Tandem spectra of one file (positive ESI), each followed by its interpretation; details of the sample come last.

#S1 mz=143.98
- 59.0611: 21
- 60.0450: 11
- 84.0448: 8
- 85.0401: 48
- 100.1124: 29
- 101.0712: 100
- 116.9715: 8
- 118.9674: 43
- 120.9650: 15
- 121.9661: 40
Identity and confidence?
Not annotated. Eluted at 1293 s.

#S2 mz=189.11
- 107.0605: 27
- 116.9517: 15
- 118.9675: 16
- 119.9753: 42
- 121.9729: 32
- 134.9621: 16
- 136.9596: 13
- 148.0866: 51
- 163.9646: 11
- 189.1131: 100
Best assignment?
Small ions: 107.0605 C6H7N2+. Eluted at 1294 s.

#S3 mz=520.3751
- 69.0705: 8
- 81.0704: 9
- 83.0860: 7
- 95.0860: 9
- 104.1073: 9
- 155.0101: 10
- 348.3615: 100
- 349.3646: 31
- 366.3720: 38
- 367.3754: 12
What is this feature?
Small ions: 104.1073 C5H14NO+, 95.0860 C7H11+, 83.0860 C6H11+, 81.0704 C6H9+, 69.0705 C5H9+. Eluted at 1293 s.

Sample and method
Species: Nostoc punctiforme
Mass spectrometer: Q Exactive
Preparation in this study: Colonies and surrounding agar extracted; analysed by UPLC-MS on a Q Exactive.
Genotype: pks2 knockout
Medium: BG110 agar (no nitrogen)
Strain: ATCC 29133 (PCC 73102)
Extract: colony and surrounding agar
Dataset: Nostoc punctiforme ATCC 29133
